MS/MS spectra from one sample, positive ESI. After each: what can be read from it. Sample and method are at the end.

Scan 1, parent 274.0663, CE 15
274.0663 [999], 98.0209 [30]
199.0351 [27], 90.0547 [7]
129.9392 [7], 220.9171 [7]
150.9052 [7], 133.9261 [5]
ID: Mass differences fit C2H5NO2 to 199.0351. By mass alone: 90.0547 C3H8NO2+.

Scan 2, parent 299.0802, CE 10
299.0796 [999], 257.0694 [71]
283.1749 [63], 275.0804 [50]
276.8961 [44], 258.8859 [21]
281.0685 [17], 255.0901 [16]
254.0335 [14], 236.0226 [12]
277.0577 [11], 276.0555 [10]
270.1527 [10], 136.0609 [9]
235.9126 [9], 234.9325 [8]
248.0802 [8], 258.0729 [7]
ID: Mass differences fit C2H2O to 257.0694, CO2 to 255.0901.

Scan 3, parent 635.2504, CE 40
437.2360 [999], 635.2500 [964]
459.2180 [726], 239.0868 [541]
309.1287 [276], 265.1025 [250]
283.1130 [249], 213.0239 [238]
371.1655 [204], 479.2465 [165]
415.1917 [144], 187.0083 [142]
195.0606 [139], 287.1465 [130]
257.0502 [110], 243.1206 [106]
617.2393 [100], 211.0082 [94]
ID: Formula candidates: C30H44NaO11S+, score 0.20. Mass differences fit H2O to 617.2393, C6H8O6 to 459.2180.

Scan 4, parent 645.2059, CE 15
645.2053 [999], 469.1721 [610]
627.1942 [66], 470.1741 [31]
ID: No confident match or formula.

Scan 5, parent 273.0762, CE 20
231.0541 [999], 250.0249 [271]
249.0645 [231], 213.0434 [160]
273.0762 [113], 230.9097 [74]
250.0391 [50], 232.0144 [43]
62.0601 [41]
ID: Likely metal adduct ion. Confidence 0.60.

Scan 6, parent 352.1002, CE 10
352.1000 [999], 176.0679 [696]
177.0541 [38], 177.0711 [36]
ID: Formula candidates: C12H22N3O5S2+, score 0.14. Mass differences fit C6H8O6 to 176.0679.

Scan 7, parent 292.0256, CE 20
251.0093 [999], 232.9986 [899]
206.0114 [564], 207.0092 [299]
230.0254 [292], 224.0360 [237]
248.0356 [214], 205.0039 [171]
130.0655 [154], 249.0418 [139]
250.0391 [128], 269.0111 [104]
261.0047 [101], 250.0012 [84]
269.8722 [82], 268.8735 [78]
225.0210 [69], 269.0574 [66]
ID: Mass differences fit CO2 to 248.0356.

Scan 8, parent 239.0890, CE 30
239.0891 [999] C10H16NaO5+ precursor, 89.0596 [347] C4H9O2+
192.1019 [75], 56.9646 [54]
114.0661 [47], 163.0752 [46] C10H11O2+ loss of H5NaO3
133.0858 [45] C6H13O3+, 95.0852 [34] C7H11+
131.0489 [34] C9H7O+, 84.9596 [33]
85.0282 [31] C4H5O2+, 137.0594 [27] C8H9O2+
91.0540 [25] C7H7+, 98.9750 [19]
67.0539 [18] C5H7+, 128.9856 [17]
195.0999 [17] C9H16NaO3+ loss of CO2, 81.0696 [16] C6H9+
ID: Tentative composition C10H16NaO5+. The call may need more than this one scan. Confidence 0.62.

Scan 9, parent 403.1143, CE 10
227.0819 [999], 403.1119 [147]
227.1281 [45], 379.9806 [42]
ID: Formula candidates: C19H19N2O8+, score 0.61. Top candidate: [M+H]+ of C19H18N2O8. Mass differences fit C6H8O6 to 227.0819.

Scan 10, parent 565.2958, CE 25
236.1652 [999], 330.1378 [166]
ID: Formula candidates: C29H45N2O7S+, score 0.16.

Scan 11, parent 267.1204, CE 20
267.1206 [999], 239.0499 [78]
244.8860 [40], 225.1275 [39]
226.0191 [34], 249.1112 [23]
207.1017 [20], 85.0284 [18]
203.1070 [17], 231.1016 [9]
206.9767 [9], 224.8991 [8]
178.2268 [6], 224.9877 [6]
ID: Tentative composition C12H20NaO5+. The call may need more than this one scan.

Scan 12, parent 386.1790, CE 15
386.1787 [999] C16H29NNaO8+ precursor, 210.1466 [184] C10H21NNaO2+
ID: Tentative composition C16H29NNaO8+. Confidence 0.90.

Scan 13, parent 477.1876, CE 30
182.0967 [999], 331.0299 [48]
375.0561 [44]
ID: Formula candidates: C23H29N2O9+, score 0.43.

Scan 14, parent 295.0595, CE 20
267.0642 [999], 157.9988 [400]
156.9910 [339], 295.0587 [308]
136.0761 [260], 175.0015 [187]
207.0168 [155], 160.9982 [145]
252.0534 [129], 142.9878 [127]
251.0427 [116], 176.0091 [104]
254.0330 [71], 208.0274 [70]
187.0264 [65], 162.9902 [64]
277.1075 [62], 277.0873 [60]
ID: Formula candidates: C12H12ClN4O3+, score 0.14. Mass differences fit CO to 267.0642, HNCO to 252.0534. By mass alone: 136.0761 C8H10NO+.

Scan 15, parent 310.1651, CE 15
310.1648 [999] C16H24NO5+ precursor, 251.0915 [81] C13H15O5+ loss of C3H9N
85.0286 [71] C4H5O2+, 121.0648 [26] C8H9O+
274.0247 [24], 269.0310 [22]
287.0804 [20], 60.0808 [17] C3H10N+
169.1221 [14] C10H17O2+, 264.0172 [14]
287.0418 [13]
ID: Tentative composition C16H24NO5+. Confidence 0.76.

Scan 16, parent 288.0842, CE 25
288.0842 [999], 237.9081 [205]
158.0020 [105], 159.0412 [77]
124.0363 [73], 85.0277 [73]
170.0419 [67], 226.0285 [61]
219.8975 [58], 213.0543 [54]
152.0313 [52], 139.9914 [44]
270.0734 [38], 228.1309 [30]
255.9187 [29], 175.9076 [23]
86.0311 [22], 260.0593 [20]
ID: Mass differences fit H2O to 270.0734, C5H7NO3 to 159.0412.

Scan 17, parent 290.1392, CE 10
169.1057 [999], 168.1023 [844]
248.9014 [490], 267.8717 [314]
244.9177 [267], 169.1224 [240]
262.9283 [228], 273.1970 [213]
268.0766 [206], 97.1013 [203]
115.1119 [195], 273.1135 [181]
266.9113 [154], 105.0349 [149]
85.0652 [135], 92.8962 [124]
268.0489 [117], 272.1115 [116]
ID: Likely formula C16H19NO4 ([M+H]+, ion C16H20NO4+). Much of the strong signal is not assigned to this ion.

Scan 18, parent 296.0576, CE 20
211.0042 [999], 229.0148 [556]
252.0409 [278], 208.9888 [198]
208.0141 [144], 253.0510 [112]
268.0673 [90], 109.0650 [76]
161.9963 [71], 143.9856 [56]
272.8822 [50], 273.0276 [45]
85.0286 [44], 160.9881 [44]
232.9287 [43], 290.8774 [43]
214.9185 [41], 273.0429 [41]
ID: Mass differences fit HNCO to 253.0510. By mass alone: 109.0650 C7H9O+.

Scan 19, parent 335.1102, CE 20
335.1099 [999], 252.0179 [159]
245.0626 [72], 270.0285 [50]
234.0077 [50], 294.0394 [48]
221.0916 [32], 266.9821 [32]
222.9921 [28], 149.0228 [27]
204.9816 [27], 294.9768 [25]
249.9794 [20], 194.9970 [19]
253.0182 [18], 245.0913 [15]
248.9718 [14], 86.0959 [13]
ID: Likely metal adduct ion. Confidence 0.52.

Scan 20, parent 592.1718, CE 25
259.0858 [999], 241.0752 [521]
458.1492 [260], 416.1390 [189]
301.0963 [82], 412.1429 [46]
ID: Formula candidates: C24H36NO12P2+, score 0.12; C29H32NNaO9P+, score 0.12. Mass differences fit C6H8O6 to 416.1390.

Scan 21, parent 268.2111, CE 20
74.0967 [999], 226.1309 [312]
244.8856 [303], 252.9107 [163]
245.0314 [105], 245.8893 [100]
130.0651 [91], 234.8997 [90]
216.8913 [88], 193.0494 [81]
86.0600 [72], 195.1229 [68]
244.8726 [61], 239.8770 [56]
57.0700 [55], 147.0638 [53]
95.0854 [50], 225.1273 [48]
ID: By mass alone: 95.0854 C7H11+, 74.0967 C4H12N+, 57.0700 C4H9+.

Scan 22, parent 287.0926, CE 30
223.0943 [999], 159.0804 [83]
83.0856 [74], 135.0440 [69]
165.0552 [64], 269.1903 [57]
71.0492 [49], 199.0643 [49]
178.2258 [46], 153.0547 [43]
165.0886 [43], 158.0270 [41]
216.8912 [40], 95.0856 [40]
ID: Formula candidates: C11H20NaO5S+, score 0.08. By mass alone: 159.0804 C11H11O+, 83.0856 C6H11+.

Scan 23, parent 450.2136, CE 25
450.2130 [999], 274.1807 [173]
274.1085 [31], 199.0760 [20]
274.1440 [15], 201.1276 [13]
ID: Formula candidates: C23H32NO8+, score 0.35. Mass differences fit C6H8O6 to 274.1807.

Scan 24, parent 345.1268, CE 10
345.1268 [999] C18H21N2O3S+ precursor, 178.0320 [66] C9H8NOS+
304.0493 [63], 314.0846 [51] C17H16NO3S+ loss of CH5N
322.0599 [36], 327.2013 [12]
209.0743 [11] C10H13N2OS+, 305.0526 [8]
315.0880 [7], 327.1163 [5] C18H19N2O2S+ loss of H2O
280.9899 [5]
ID: [M+H]+ of C18H20N2O3S; best candidate, uncertain: CNCCN1C(=O)C(O)C(c2ccc(O)cc2)Sc2ccccc21. Confidence 0.65.
Structure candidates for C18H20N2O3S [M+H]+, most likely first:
CNCCN1C(=O)C(O)C(c2ccc(O)cc2)Sc2ccccc21 (0.65)
not listed (0.35)

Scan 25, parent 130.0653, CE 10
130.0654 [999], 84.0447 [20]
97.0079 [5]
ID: Tentative composition C9H8N+. May be an in-source fragment.

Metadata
Study organism: Homo sapiens
Data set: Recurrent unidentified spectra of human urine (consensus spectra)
